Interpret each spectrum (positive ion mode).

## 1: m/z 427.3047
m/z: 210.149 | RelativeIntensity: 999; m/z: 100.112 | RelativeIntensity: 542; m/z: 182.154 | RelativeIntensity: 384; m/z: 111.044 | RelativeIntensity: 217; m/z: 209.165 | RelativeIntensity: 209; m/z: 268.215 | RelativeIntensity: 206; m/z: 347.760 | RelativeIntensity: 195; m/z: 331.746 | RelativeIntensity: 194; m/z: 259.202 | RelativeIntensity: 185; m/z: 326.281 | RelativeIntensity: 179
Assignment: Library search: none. No formula scored well. By mass alone: 111.044 C6H7O2+, 100.112 C6H14N+. RT = 416 s

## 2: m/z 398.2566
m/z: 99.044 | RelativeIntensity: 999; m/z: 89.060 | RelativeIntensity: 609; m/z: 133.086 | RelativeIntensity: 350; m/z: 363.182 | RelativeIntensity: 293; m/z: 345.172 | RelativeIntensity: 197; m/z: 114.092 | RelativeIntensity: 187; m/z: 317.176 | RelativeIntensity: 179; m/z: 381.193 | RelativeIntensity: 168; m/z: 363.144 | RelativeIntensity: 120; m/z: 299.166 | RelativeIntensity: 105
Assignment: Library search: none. No formula scored well. By mass alone: 133.086 C6H13O3+, 114.092 C6H12NO+, 99.044 C5H7O2+, 89.060 C4H9O2+. Possible markers: 133.086 (polyethylene glycol unit), 89.060 (polyethylene glycol unit). RT = 426 s

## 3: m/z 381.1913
m/z: 364.183 | RelativeIntensity: 999; m/z: 115.076 | RelativeIntensity: 997 | id: C6H11O2+; m/z: 346.173 | RelativeIntensity: 965; m/z: 109.065 | RelativeIntensity: 919 | id: C7H9O+; m/z: 345.170 | RelativeIntensity: 910 | id: C20H25O5+ (loss of 2 H2O); m/z: 363.181 | RelativeIntensity: 874 | id: C20H27O6+ (loss of H2O); m/z: 317.175 | RelativeIntensity: 739 | id: C19H25O4+ (loss of CH2O2 + H2O); m/z: 97.065 | RelativeIntensity: 738 | id: C6H9O+; m/z: 285.149 | RelativeIntensity: 688 | id: C18H21O3+ (loss of C2H8O4); m/z: 133.101 | RelativeIntensity: 636 | id: C10H13+
Assignment: C20H29O7+; most likely C20H28O7 as [M+H]+. No structure assigned. Confidence 0.94. RT = 422 s

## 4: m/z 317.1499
m/z: 285.124 | RelativeIntensity: 999 | id: C16H17N2O3+ (loss of CH4O); m/z: 257.129 | RelativeIntensity: 733 | id: C15H17N2O2+ (loss of C2H4O2); m/z: 243.114 | RelativeIntensity: 208 | id: C14H15N2O2+ (loss of C3H6O2); m/z: 229.135 | RelativeIntensity: 115; m/z: 317.146 | RelativeIntensity: 94; m/z: 299.165 | RelativeIntensity: 56; m/z: 212.107 | RelativeIntensity: 48 | id: C14H14NO+ (loss of C3H7NO3); m/z: 129.019 | RelativeIntensity: 40 | id: C5H5O4+ (loss of C12H16N2); m/z: 240.102 | RelativeIntensity: 39; m/z: 215.083 | RelativeIntensity: 35
Assignment: C17H21N2O4+; most likely C17H20N2O4 as [M+H]+. No structure assigned. Confidence 0.84. RT = 426 s

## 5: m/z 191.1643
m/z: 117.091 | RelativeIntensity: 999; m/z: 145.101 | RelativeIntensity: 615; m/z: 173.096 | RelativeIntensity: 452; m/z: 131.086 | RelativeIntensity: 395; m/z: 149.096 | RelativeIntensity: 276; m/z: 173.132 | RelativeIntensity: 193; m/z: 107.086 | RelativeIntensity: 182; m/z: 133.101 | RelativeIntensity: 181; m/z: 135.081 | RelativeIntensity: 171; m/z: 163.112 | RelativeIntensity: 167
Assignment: C10H23O3+; most likely C10H22O3 as [M+H]+. No structure assigned. RT = 413 s

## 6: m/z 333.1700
m/z: 180.102 | RelativeIntensity: 999; m/z: 148.076 | RelativeIntensity: 399; m/z: 229.159 | RelativeIntensity: 333 | id: C16H21O+ (loss of C3H4O4); m/z: 208.097 | RelativeIntensity: 273; m/z: 333.172 | RelativeIntensity: 250 | id: C19H25O5+ (precursor); m/z: 255.138 | RelativeIntensity: 161 | id: C17H19O2+ (loss of C2H6O3); m/z: 211.148 | RelativeIntensity: 159 | id: C16H19+ (loss of C3H6O5); m/z: 227.143 | RelativeIntensity: 148 | id: C16H19O+ (loss of C3H6O4); m/z: 145.101 | RelativeIntensity: 142 | id: C11H13+ (loss of C8H12O5); m/z: 273.155 | RelativeIntensity: 141
Assignment: Tentative composition C19H25O5+. Confidence 0.89. RT = 414 s

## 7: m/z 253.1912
m/z: 111.081 | RelativeIntensity: 999 | id: C7H11O+ (loss of C7H14N2O); m/z: 128.107 | RelativeIntensity: 563 | id: C7H14NO+ (loss of C7H11NO); m/z: 253.192 | RelativeIntensity: 279 | id: C14H25N2O2+ (precursor); m/z: 96.081 | RelativeIntensity: 169 | id: C6H10N+ (loss of C8H15NO2); m/z: 100.112 | RelativeIntensity: 124 | id: C6H14N+ (loss of C8H11NO2); m/z: 208.170 | RelativeIntensity: 65 | id: C13H22NO+ (loss of CH3NO); m/z: 79.055 | RelativeIntensity: 38; m/z: 235.133 | RelativeIntensity: 28; m/z: 81.070 | RelativeIntensity: 22; m/z: 107.086 | RelativeIntensity: 20
Assignment: C14H25N2O2+; most likely C14H24N2O2 as [M+H]+. No structure assigned. Confidence 0.70. RT = 425 s

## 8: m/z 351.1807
m/z: 333.170 | RelativeIntensity: 999 | id: C19H25O5+ (loss of H2O); m/z: 351.181 | RelativeIntensity: 917 | id: C19H27O6+ (precursor); m/z: 145.101 | RelativeIntensity: 679 | id: C11H13+; m/z: 334.172 | RelativeIntensity: 636; m/z: 315.159 | RelativeIntensity: 624 | id: C19H23O4+ (loss of 2 H2O); m/z: 213.128 | RelativeIntensity: 616 | id: C15H17O+ (loss of C4H10O5); m/z: 287.165 | RelativeIntensity: 610 | id: C18H23O3+ (loss of CH2O2 + H2O); m/z: 157.102 | RelativeIntensity: 609 | id: C12H13+ (loss of C7H14O6); m/z: 229.159 | RelativeIntensity: 604 | id: C16H21O+ (loss of C3H6O5); m/z: 273.149 | RelativeIntensity: 597 | id: C17H21O3+ (loss of C2H6O3)
Assignment: C19H27O6+; most likely C19H26O6 as [M+H]+. No structure assigned. Confidence 0.83. RT = 415 s

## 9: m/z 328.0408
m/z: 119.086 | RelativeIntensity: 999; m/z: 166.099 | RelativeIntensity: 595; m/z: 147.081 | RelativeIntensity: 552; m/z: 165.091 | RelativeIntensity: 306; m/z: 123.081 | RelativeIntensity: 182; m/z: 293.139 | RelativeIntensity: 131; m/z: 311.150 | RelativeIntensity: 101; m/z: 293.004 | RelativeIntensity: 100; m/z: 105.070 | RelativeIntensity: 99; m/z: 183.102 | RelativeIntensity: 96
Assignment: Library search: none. Formula candidates: C14H15ClNO4S+ 0.33. Mass differences fit H2O + NH3 to 293.004. By mass alone: 123.081 C8H11O+, 119.086 C9H11+, 105.070 C8H9+. RT = 424 s

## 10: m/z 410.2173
m/z: 375.179 | RelativeIntensity: 999; m/z: 129.018 | RelativeIntensity: 788 | id: C5H5O4+; m/z: 393.192 | RelativeIntensity: 605 | id: C21H29O7+ (loss of NH3); m/z: 329.175 | RelativeIntensity: 552 | id: C20H25O4+ (loss of CH7NO3); m/z: 357.171 | RelativeIntensity: 514 | id: C21H25O5+ (loss of 2 H2O + NH3); m/z: 185.081 | RelativeIntensity: 511 | id: C9H13O4+; m/z: 393.153 | RelativeIntensity: 480; m/z: 347.186 | RelativeIntensity: 398 | id: C20H27O5+ (loss of CH5NO2); m/z: 375.142 | RelativeIntensity: 389; m/z: 315.159 | RelativeIntensity: 331 | id: C19H23O4+ (loss of C2H9NO3)
Assignment: C21H32NO7+; most likely C21H28O7 as [M+NH4]+. No structure assigned. Confidence 0.95. RT = 416 s

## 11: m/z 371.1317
m/z: 371.132 | RelativeIntensity: 999 | id: C15H24NaO9+ (precursor); m/z: 271.079 | RelativeIntensity: 378 | id: C10H16NaO7+ (loss of C5H8O2); m/z: 101.060 | RelativeIntensity: 111 | id: C5H9O2+; m/z: 315.069 | RelativeIntensity: 31 | id: C11H16NaO9+ (loss of C4H8); m/z: 336.189 | RelativeIntensity: 27; m/z: 225.074 | RelativeIntensity: 27 | id: C9H14NaO5+ (loss of C6H10O4); m/z: 354.162 | RelativeIntensity: 26; m/z: 183.063 | RelativeIntensity: 25 | id: C7H12NaO4+ (loss of C8H12O5); m/z: 336.152 | RelativeIntensity: 24; m/z: 311.110 | RelativeIntensity: 24 | id: C13H20NaO7+ (loss of C2H4O2)
Assignment: C15H24NaO9+; most likely C15H24O9 as [M+Na]+. No structure assigned. Confidence 0.84. RT = 423 s

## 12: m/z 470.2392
m/z: 274.156 | RelativeIntensity: 999; m/z: 202.098 | RelativeIntensity: 480; m/z: 435.211 | RelativeIntensity: 411; m/z: 435.163 | RelativeIntensity: 381; m/z: 417.194 | RelativeIntensity: 374; m/z: 389.199 | RelativeIntensity: 301; m/z: 107.086 | RelativeIntensity: 240 | id: C8H11+; m/z: 119.086 | RelativeIntensity: 229 | id: C9H11+; m/z: 375.182 | RelativeIntensity: 227; m/z: 357.171 | RelativeIntensity: 221 | id: C21H25O5+ (loss of C2H11NO4)
Assignment: C23H36NO9+; most likely C23H32O9 as [M+NH4]+. No structure assigned. Confidence 0.94. RT = 422 s

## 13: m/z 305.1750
m/z: 288.132 | RelativeIntensity: 999; m/z: 227.143 | RelativeIntensity: 916 | id: C16H19O+ (loss of C2H6O3); m/z: 305.175 | RelativeIntensity: 906 | id: C18H25O4+ (precursor); m/z: 287.164 | RelativeIntensity: 779 | id: C18H23O3+ (loss of H2O); m/z: 129.018 | RelativeIntensity: 759 | id: C5H5O4+ (loss of C13H20); m/z: 224.116 | RelativeIntensity: 718; m/z: 157.101 | RelativeIntensity: 512 | id: C12H13+ (loss of C6H12O4); m/z: 143.086 | RelativeIntensity: 499 | id: C11H11+ (loss of C7H14O4); m/z: 255.138 | RelativeIntensity: 481 | id: C17H19O2+ (loss of CH6O2); m/z: 209.133 | RelativeIntensity: 474 | id: C16H17+ (loss of C2H8O4)
Assignment: Composition C18H25O4+; not identified further. Confidence 1.00. RT = 425 s

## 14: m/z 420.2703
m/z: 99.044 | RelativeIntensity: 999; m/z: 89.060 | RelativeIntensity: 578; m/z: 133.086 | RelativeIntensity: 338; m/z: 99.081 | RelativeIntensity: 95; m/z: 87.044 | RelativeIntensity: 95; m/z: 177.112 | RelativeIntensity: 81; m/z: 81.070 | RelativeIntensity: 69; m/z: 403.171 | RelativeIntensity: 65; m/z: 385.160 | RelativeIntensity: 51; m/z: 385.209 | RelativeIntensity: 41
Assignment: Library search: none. No formula scored well. By mass alone: 133.086 C6H13O3+, 99.081 C6H11O+, 99.044 C5H7O2+, 89.060 C4H9O2+, 87.044 C4H7O2+, 81.070 C6H9+. Possible markers: 133.086 (polyethylene glycol unit), 89.060 (polyethylene glycol unit). RT = 429 s

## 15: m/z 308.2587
m/z: 308.259 | RelativeIntensity: 999 | id: C19H34NO2+ (precursor); m/z: 240.196 | RelativeIntensity: 874 | id: C14H26NO2+ (loss of C5H8); m/z: 104.071 | RelativeIntensity: 484 | id: C4H10NO2+; m/z: 121.029 | RelativeIntensity: 410 | id: C7H5O2+ (loss of C12H29N); m/z: 238.180 | RelativeIntensity: 373 | id: C14H24NO2+ (loss of C5H10); m/z: 172.133 | RelativeIntensity: 361 | id: C9H18NO2+ (loss of C10H16); m/z: 116.071 | RelativeIntensity: 324 | id: C5H10NO2+ (loss of C14H24); m/z: 170.118 | RelativeIntensity: 320 | id: C9H16NO2+ (loss of C10H18); m/z: 291.123 | RelativeIntensity: 307; m/z: 291.156 | RelativeIntensity: 243
Assignment: Tentative composition C19H34NO2+. Confidence 0.80. RT = 414 s

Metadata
Source given for the study: environmental samples
Acquired on: Q Exactive
Study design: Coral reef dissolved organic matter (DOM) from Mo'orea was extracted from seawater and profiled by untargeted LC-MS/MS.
Method: Q Exactive LC-MS/MS, PPL extract
Material: seawater DOM (PPL extract)
Setting: coral reef, Mo'orea
Title: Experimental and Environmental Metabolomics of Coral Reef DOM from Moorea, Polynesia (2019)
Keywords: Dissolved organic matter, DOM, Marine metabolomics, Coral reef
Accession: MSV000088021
